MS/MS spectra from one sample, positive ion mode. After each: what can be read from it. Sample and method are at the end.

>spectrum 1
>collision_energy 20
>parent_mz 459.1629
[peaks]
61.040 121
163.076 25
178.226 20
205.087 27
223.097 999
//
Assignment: No confident match or formula.

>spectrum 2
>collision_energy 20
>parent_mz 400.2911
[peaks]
57.070 36
74.097 999
89.060 112 <C4H9O2+>
133.086 155 <C6H13O3+>
177.112 70 <C8H17O4+>
178.226 72
207.016 23
223.144 21
224.038 41
224.148 33
225.111 72
239.150 22
241.995 31
285.004 20
327.202 330 <C14H31O8+ (C4H11N lost)>
349.205 20
400.290 58 <precursor>
//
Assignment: Ion formula probably C18H42NO8+. This spectrum alone may not be enough to confirm it.

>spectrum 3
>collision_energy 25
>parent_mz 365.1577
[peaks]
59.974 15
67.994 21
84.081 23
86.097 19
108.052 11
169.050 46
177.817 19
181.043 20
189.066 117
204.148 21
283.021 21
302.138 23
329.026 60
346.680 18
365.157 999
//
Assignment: Low-mass fragments fit 169.050 C8H9O4+, 86.097 C5H12N+, 84.081 C5H10N+. Often a marker: 86.097 (leucine or isoleucine immonium), 84.081 (lysine or pipecolate immonium); isomers are possible.

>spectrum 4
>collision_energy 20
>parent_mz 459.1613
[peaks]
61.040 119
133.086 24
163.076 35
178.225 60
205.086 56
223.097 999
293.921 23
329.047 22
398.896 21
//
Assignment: Ranked ion formulas (unconfirmed): C19H27N2O11+ 0.54. Top candidate: [M+H]+ of C19H26N2O11. Under C19H27N2O11+: fragments: 223.097 C12H15O4+, 205.086 C12H13O3+.

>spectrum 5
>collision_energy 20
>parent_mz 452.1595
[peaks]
56.923 28
178.225 45
181.087 101 <C10H13O3+>
199.097 217 <C10H15O4+>
214.053 22
227.151 26
241.090 31
259.100 799 <C12H19O4S+ (C6H11NO6 lost)>
276.127 999 <C12H22NO4S+ (C6H8O6 lost)>
279.331 27
317.197 23
322.680 21
334.723 23
337.037 26
338.684 25
341.846 25
425.104 26
452.159 321 <precursor>
//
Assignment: Ion formula probably C18H30NO10S+.

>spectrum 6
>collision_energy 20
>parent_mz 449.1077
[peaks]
95.056 20
123.044 277 <C7H7O2+>
125.060 24
151.039 27
163.039 32
273.041 49
273.076 999 <C15H13O5+ (C6H8O6 lost)>
273.109 37
306.120 28
338.716 20
403.012 88
421.022 54
421.178 23
425.965 26
431.201 23
449.108 151 <precursor>
//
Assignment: The ion is C21H21O11+. This scan alone may not settle the call.

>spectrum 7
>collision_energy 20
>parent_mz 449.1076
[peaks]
81.033 116 <C5H5O+>
82.037 38
85.101 33
123.044 242 <C7H7O2+>
158.864 22
177.055 71 <C10H9O3+>
178.214 93
273.041 34
273.075 999 <C15H13O5+ (C6H8O6 lost)>
273.109 73
273.124 74
273.159 50
347.853 34
354.879 31
384.878 30
403.012 66
449.108 207 <precursor>
//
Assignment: The ion is C21H21O11+. This scan alone may not settle the call.

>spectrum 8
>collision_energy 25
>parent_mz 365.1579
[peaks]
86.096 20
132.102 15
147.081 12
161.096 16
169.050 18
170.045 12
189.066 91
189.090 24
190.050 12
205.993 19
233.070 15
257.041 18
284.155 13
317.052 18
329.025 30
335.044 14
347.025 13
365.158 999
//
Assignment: Low-mass fragments fit 169.050 C8H9O4+, 132.102 C6H14NO2+, 86.096 C5H12N+. Often a marker: 86.096 (leucine or isoleucine immonium); isomers are possible.

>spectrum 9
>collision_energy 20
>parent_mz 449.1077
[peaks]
57.070 36
123.044 293 <C7H7O2+>
147.089 30
148.997 24
149.023 39
151.039 25
185.981 26
273.040 39
273.076 999 <C15H13O5+ (C6H8O6 lost)>
284.810 26
291.051 25
304.012 43
306.120 29
335.732 25
403.013 64
408.022 24
417.829 26
449.108 129 <precursor>
//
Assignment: Ion formula probably C21H21O11+.

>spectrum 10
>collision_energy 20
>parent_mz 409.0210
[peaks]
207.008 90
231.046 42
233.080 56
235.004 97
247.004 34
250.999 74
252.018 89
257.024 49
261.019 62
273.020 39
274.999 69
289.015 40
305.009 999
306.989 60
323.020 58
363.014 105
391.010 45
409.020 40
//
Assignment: Ranked ion formulas (unconfirmed): C14H15Cl2N2O8+ 0.39.

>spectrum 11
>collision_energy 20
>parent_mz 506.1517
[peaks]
82.073 27
137.060 999 <C8H9O2+>
141.019 290 <C6H5O4+>
159.029 126 <C6H7O5+>
177.039 37
194.066 56 <C6H12NO6+>
205.098 43
251.030 26
277.072 35
302.099 107
313.054 28
313.092 83 <C14H17O8+ (C6H11NO6 lost)>
317.051 44 <C12H13O10+ (C8H15NO4 lost)>
330.134 29
331.065 40
361.423 27
373.708 26
493.773 28
//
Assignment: Ion formula probably C20H28NO14+. This scan alone may not settle the call.

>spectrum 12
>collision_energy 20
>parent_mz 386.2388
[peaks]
103.039 285 <C4H7O3+>
129.066 164
130.050 428
133.086 272 <C6H13O3+>
178.227 318
182.118 196 <C10H16NO2+>
193.050 176 <C10H9O4+ (C6H27NO5 lost)>
193.086 192 <C11H13O3+ (C5H23NO6 lost)>
193.122 191 <C12H17O2+ (C4H19NO7 lost)>
210.112 999 <C11H16NO3+ (C5H20O6 lost)>
211.097 271 <C11H15O4+ (C5H21NO5 lost)>
211.145 218
257.118 146
274.160 241
296.083 161
324.161 234
341.181 521 <C14H29O9+ (C2H7N lost)>
386.242 171 <precursor>
//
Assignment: The ion is C16H36NO9+. This scan alone may not settle the call.

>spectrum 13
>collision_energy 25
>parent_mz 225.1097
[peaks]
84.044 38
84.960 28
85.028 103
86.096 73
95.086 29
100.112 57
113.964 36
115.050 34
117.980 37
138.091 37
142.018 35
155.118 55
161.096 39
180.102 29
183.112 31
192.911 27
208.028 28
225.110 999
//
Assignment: Low-mass fragments fit 155.118 C8H15N2O+, 95.086 C7H11+, 86.096 C5H12N+, 85.028 C4H5O2+. Often a marker: 86.096 (leucine or isoleucine immonium); isomers are possible.

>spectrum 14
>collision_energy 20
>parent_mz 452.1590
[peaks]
114.082 33
163.076 37
181.087 126 <C10H13O3+>
188.056 29
199.097 252 <C10H15O4+>
206.155 26
212.128 25
214.217 26
241.089 30
259.101 713 <C12H19O4S+ (C6H11NO6 lost)>
268.163 31
276.127 999 <C12H22NO4S+ (C6H8O6 lost)>
294.065 75 <C10H16NO7S+ (C8H14O3 lost)>
331.870 27
403.852 26
452.160 214 <precursor>
//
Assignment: Ion formula probably C18H30NO10S+.

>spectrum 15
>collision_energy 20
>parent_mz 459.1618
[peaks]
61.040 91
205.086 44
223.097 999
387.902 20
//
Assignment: Ranked ion formulas (unconfirmed): C19H27N2O11+ 0.64. Top candidate: [M+H]+ of C19H26N2O11. Under C19H27N2O11+: peaks explained: 223.097 C12H15O4+, 205.086 C12H13O3+.

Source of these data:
Source given for the study: Homo sapiens
Dataset: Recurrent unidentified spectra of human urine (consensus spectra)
